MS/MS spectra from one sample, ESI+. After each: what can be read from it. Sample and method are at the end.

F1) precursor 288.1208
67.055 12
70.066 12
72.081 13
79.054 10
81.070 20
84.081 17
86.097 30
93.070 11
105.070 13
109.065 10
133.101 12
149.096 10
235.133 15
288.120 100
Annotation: Tentative composition C14H19NNaO4+. Observed at 2.4 min.
Peak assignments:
  67.055: C5H7+
  70.066: C4H8N+
  72.081: C4H10N+
  79.054: C6H7+
  81.070: C6H9+
  84.081: C5H10N+
  86.097: C5H12N+
  93.070: C7H9+
  105.070: C8H9+
  109.065: C7H9O+
  133.101: C10H13+
  149.096: C10H13O+
  235.133: C14H19O3+ (NNaO lost)
  288.120: precursor

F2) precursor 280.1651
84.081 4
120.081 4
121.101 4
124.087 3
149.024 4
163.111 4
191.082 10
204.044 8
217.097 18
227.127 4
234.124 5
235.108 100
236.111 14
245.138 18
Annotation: Tentative composition C14H22N3O3+. Observed at 2.4 min.
Peak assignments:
  84.081: C5H10N+
  149.024: C8H5O3+
  191.082: C10H11N2O2+ (C4H11NO lost)
  217.097: C12H13N2O2+ (C2H9NO lost)
  234.124: C12H16N3O2+ (C2H6O lost)
  235.108: C12H15N2O3+ (C2H7N lost)

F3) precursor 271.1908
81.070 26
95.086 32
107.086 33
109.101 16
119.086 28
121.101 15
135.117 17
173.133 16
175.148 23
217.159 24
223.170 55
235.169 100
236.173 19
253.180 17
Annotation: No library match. Formula: undetermined. Mass differences fit H2O to 253.180, 2 H2O to 235.169, 3 H2O to 217.159. Low-mass fragments fit 135.117 C10H15+, 121.101 C9H13+, 109.101 C8H13+, 107.086 C8H11+, 95.086 C7H11+, 81.070 C6H9+. Observed at 2.5 min.

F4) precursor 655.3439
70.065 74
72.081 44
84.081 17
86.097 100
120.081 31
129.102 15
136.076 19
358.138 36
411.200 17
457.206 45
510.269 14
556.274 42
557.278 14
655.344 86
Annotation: Tentative composition C31H48N6NaO8+. Observed at 2.5 min.
Peak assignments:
  70.065: C4H8N+
  72.081: C4H10N+
  84.081: C5H10N+
  86.097: C5H12N+
  120.081: C8H10N+
  129.102: C6H13N2O+
  136.076: C8H10NO+
  655.344: precursor

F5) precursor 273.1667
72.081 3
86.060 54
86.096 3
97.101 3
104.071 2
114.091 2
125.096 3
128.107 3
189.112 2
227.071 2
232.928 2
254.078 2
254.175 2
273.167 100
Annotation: Likely inorganic or metal-containing ion. A better scan would help confirm this. Observed at 2.5 min.

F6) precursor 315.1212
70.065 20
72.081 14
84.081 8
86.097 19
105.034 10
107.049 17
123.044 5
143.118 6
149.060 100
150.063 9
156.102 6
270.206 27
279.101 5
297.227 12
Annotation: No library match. Formula: undetermined. Low-mass fragments fit 143.118 C7H15N2O+, 86.097 C5H12N+, 84.081 C5H10N+, 72.081 C4H10N+, 70.065 C4H8N+. Observed at 2.5 min.

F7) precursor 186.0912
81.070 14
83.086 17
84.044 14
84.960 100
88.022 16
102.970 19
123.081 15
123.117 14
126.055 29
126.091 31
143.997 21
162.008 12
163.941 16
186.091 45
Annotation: Tentative composition C12H12NO+. Possibly formed in the source. Much of the strong signal is not assigned to this ion. Observed at 2.5 min.

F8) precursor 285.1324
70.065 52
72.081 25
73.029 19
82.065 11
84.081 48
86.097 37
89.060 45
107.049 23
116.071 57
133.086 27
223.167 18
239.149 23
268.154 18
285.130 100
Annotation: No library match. Formula: undetermined. Low-mass fragments fit 116.071 C5H10NO2+, 89.060 C4H9O2+, 86.097 C5H12N+, 84.081 C5H10N+, 82.065 C5H8N+, 73.029 C3H5O2+, 72.081 C4H10N+, 70.065 C4H8N+. Observed at 2.4 min.

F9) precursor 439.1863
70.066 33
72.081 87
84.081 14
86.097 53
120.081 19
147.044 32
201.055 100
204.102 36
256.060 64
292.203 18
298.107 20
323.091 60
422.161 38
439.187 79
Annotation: C24H27N2O6+; most likely C24H26N2O6 as [M+H]+. No structure assigned. Observed at 2.4 min.
Peak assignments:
  70.066: C4H8N+
  72.081: C4H10N+
  84.081: C5H10N+
  86.097: C5H12N+
  120.081: C8H10N+
  147.044: C9H7O2+
  201.055: C12H9O3+
  204.102: C12H14NO2+
  256.060: C14H10NO4+
  298.107: C17H16NO4+
  323.091: C19H15O5+
  422.161: C24H24NO6+ (NH3 lost)
  439.187: precursor

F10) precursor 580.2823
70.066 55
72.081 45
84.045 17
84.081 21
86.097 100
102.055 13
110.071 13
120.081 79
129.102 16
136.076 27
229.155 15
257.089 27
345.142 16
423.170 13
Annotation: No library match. Formula: undetermined. Low-mass fragments fit 120.081 C8H10N+, 102.055 C4H8NO2+, 86.097 C5H12N+, 84.081 C5H10N+, 84.045 C4H6NO+, 72.081 C4H10N+, 70.066 C4H8N+. Observed at 2.4 min.

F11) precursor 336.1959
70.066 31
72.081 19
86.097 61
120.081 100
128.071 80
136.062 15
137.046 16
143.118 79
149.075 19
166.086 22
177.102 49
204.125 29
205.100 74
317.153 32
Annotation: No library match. Formula: undetermined. Low-mass fragments fit 120.081 C8H10N+, 86.097 C5H12N+, 72.081 C4H10N+, 70.066 C4H8N+. Observed at 2.5 min.

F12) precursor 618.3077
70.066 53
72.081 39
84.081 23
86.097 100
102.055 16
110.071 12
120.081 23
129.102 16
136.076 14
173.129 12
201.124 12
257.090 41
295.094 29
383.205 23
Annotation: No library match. Formula: undetermined. Low-mass fragments fit 120.081 C8H10N+, 102.055 C4H8NO2+, 86.097 C5H12N+, 84.081 C5H10N+, 72.081 C4H10N+, 70.066 C4H8N+. Observed at 2.4 min.

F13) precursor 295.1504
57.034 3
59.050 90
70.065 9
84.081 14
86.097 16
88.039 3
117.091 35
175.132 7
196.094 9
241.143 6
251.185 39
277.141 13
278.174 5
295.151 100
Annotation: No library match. Formula: undetermined. Mass differences fit H2O to 277.141. Low-mass fragments fit 86.097 C5H12N+, 84.081 C5H10N+, 70.065 C4H8N+, 59.050 C3H7O+. Observed at 2.5 min.

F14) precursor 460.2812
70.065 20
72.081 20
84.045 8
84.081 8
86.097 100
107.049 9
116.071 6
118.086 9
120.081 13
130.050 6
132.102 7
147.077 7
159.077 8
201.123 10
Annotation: Tentative composition C25H38N3O5+. This ion alone may not settle the call. Observed at 2.4 min.
Peak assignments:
  70.065: C4H8N+
  72.081: C4H10N+
  84.045: C4H6NO+
  84.081: C5H10N+
  86.097: C5H12N+
  107.049: C7H7O+
  116.071: C5H10NO2+
  118.086: C5H12NO2+
  120.081: C8H10N+
  130.050: C5H8NO3+
  132.102: C6H14NO2+
  147.077: C5H11N2O3+
  159.077: C6H11N2O3+
  201.123: C9H17N2O3+

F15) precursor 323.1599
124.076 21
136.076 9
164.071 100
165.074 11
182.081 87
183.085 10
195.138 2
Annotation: Tentative composition C16H23N2O5+. Observed at 2.4 min.
Peak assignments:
  124.076: C7H10NO+
  136.076: C8H10NO+
  164.071: C9H10NO2+
  182.081: C9H12NO3+

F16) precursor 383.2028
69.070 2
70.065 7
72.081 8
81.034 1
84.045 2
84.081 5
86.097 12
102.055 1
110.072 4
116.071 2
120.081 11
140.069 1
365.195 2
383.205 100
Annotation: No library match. Candidate ion formulas, none certain: C15H31N2O9+, score 0.59. If right, neutral C15H30N2O9, [M+H]+. Under C15H31N2O9+: assigned ions: 365.195 C15H29N2O8+, 120.081 C8H10N+, 116.071 C5H10NO2+, 102.055 C4H8NO2+, 86.097 C5H12N+, 84.081 C5H10N+, 84.045 C4H6NO+, 81.034 C5H5O+, 72.081 C4H10N+, 70.065 C4H8N+, 69.070 C5H9+. Observed at 2.4 min.

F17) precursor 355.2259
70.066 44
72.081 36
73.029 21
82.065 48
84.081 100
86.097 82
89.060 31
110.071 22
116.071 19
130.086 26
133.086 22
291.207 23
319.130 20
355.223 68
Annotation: C18H31N2O5+; most likely C18H30N2O5 as [M+H]+. No structure assigned. Observed at 2.4 min.
Peak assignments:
  70.066: C4H8N+
  72.081: C4H10N+
  73.029: C3H5O2+
  82.065: C5H8N+
  84.081: C5H10N+
  86.097: C5H12N+
  116.071: C5H10NO2+
  130.086: C6H12NO2+
  291.207: C17H27N2O2+ (CH2O2 + H2O lost)
  355.223: precursor

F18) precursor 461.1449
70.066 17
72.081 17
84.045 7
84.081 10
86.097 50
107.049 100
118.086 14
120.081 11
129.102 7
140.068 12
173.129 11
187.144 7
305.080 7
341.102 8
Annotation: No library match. Formula: undetermined. Low-mass fragments fit 120.081 C8H10N+, 118.086 C5H12NO2+, 86.097 C5H12N+, 84.081 C5H10N+, 84.045 C4H6NO+, 72.081 C4H10N+, 70.066 C4H8N+. Observed at 2.4 min.

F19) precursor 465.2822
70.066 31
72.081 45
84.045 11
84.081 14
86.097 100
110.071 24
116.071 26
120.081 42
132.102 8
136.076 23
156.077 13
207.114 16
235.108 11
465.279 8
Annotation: Tentative composition C22H37N6O5+. The call may need more than this one scan. Observed at 2.4 min.
Peak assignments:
  70.066: C4H8N+
  72.081: C4H10N+
  84.045: C4H6NO+
  84.081: C5H10N+
  86.097: C5H12N+
  110.071: C5H8N3+
  116.071: C5H10NO2+
  120.081: C8H10N+
  132.102: C6H14NO2+
  136.076: C8H10NO+
  156.077: C6H10N3O2+
  207.114: C11H15N2O2+
  235.108: C12H15N2O3+
  465.279: precursor

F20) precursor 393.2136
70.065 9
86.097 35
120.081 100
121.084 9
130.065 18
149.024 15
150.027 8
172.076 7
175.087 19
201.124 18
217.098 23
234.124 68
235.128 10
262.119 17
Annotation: [M+H]+ of C19H28N4O5; a weak lead is Asn-Phe-Leu, CC(C)CC(NC(=O)C(Cc1ccccc1)NC(=O)C(N)CC(N)=O)C(=O)O or something close to it. Class: Polypeptides. Observed at 2.4 min.
Peak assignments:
  70.065: C4H8N+
  86.097: C5H12N+
  120.081: C8H10N+
  130.065: C9H8N+
  149.024: C8H5O3+
  172.076: C11H10NO+
  175.087: C10H11N2O+
  201.124: C9H17N2O3+
  217.098: C12H13N2O2+
  234.124: C12H16N3O2+
  262.119: C13H16N3O3+
Candidates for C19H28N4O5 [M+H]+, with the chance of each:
  Asn-Phe-Leu, CC(C)CC(NC(=O)C(Cc1ccccc1)NC(=O)C(N)CC(N)=O)C(=O)O: 0.32
  Asn-Phe-Ile, CCC(C)C(NC(=O)C(Cc1ccccc1)NC(=O)C(N)CC(N)=O)C(=O)O: 0.09
  other: 0.59

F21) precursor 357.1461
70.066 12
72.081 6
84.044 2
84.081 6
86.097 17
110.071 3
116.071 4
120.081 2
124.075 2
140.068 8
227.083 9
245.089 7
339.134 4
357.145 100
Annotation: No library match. Candidate ion formulas, none certain: C14H26N2NaO5S+, score 0.14. Mass differences fit H2O to 339.134. Low-mass fragments fit 120.081 C8H10N+, 116.071 C5H10NO2+, 110.071 C5H8N3+, 86.097 C5H12N+, 84.081 C5H10N+, 84.044 C4H6NO+, 72.081 C4H10N+, 70.066 C4H8N+. Observed at 2.5 min.

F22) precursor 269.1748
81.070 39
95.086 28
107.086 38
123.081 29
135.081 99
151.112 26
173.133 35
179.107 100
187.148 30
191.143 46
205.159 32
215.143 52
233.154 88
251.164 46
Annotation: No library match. Formula: undetermined. Mass differences fit H2O to 251.164, 2 H2O to 233.154, 3 H2O to 215.143, CH2O2 + H2O to 205.159. Low-mass fragments fit 107.086 C8H11+, 95.086 C7H11+, 81.070 C6H9+. Observed at 2.5 min.

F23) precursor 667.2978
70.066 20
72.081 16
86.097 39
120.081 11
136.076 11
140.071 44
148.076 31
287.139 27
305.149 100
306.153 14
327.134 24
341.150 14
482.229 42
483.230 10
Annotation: Tentative composition C34H43N4O10+. Observed at 2.5 min.
Peak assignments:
  70.066: C4H8N+
  72.081: C4H10N+
  86.097: C5H12N+
  120.081: C8H10N+
  136.076: C8H10NO+
  140.071: C7H10NO2+
  148.076: C9H10NO+
  287.139: C16H19N2O3+
  305.149: C16H21N2O4+
  327.134: C18H19N2O4+
  341.150: C19H21N2O4+
  482.229: C26H32N3O6+

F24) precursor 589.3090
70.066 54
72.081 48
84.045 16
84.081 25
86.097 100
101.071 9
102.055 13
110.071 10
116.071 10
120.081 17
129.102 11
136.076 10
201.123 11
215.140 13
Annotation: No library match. Formula: undetermined. Low-mass fragments fit 120.081 C8H10N+, 116.071 C5H10NO2+, 102.055 C4H8NO2+, 101.071 C4H9N2O+, 86.097 C5H12N+, 84.081 C5H10N+, 84.045 C4H6NO+, 72.081 C4H10N+, 70.066 C4H8N+. Observed at 2.4 min.

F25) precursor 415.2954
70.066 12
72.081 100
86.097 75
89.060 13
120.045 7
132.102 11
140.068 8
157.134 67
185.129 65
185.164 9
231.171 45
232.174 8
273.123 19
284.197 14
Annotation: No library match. Candidate ion formulas, none certain: C25H39N2O3+, score 0.54. If right, neutral C25H38N2O3, [M+H]+. Under C25H39N2O3+: fragments: 273.123 C15H17N2O3+, 231.171 C11H23N2O3+, 185.164 C10H21N2O+, 185.129 C9H17N2O2+, 157.134 C8H17N2O+, 132.102 C6H14NO2+, 120.045 C7H6NO+, 86.097 C5H12N+, 72.081 C4H10N+, 70.066 C4H8N+. Observed at 2.5 min.

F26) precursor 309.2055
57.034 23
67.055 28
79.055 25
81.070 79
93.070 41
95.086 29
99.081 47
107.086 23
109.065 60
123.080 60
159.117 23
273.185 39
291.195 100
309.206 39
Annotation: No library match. Formula: undetermined. Mass differences fit H2O to 291.195, 2 H2O to 273.185. Low-mass fragments fit 159.117 C12H15+, 107.086 C8H11+, 95.086 C7H11+, 93.070 C7H9+, 81.070 C6H9+, 79.055 C6H7+, 67.055 C5H7+, 57.034 C3H5O+. Observed at 2.5 min.

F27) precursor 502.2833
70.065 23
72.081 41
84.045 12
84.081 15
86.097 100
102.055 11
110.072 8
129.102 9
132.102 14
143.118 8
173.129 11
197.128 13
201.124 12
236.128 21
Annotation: Tentative composition C22H40N5O8+. Observed at 2.4 min.
Peak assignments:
  70.065: C4H8N+
  72.081: C4H10N+
  84.045: C4H6NO+
  84.081: C5H10N+
  86.097: C5H12N+
  102.055: C4H8NO2+
  110.072: C5H8N3+
  129.102: C6H13N2O+
  132.102: C6H14NO2+
  143.118: C7H15N2O+
  173.129: C8H17N2O2+
  197.128: C10H17N2O2+
  201.124: C9H17N2O3+
  236.128: C13H18NO3+

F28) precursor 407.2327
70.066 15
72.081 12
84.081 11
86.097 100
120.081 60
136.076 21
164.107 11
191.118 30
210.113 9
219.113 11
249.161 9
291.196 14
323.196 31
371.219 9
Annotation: C20H31N4O5+; most likely C20H30N4O5 as [M+H]+. No structure assigned. Observed at 2.6 min.
Peak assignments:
  70.066: C4H8N+
  72.081: C4H10N+
  84.081: C5H10N+
  86.097: C5H12N+
  120.081: C8H10N+
  136.076: C8H10NO+
  164.107: C10H14NO+
  191.118: C11H15N2O+
  210.113: C11H16NO3+
  219.113: C12H15N2O2+
  249.161: C14H21N2O2+
  291.196: C18H27O3+
  323.196: C17H27N2O4+ (C3H4N2O lost)

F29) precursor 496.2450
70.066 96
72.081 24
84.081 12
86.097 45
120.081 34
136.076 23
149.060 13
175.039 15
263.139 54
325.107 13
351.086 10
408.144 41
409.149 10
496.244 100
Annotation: C27H34N3O6+; most likely C27H33N3O6 as [M+H]+. No structure assigned. A better scan would help confirm this. Observed at 2.4 min.
Peak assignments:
  70.066: C4H8N+
  72.081: C4H10N+
  84.081: C5H10N+
  86.097: C5H12N+
  120.081: C8H10N+
  136.076: C8H10NO+
  149.060: C9H9O2+
  175.039: C10H7O3+
  263.139: C14H19N2O3+
  325.107: C19H17O5+
  351.086: C20H15O6+
  408.144: C23H22NO6+ (C4H12N2 lost)
  496.244: precursor
Candidates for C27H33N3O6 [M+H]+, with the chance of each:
  COc1ccc2cc1Oc1cc(cc(OC)c1O)C=CC(=O)NCCCCNCCCNC(=O)C=C2: 0.06
  COc1cc2ccc1Oc1cc(cc(OC)c1O)C=CC(=O)NCCCCNCCCNC(=O)C=C2 (in silico): 0.04
  COc1c2ccc(c1OC)Oc1cc(ccc1O)C=CC(=O)NCCCNCCCCNC(=O)C=C2: 0.03
  other: 0.87

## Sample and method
Sample origin: Mus musculus
Instrument: Q Exactive
This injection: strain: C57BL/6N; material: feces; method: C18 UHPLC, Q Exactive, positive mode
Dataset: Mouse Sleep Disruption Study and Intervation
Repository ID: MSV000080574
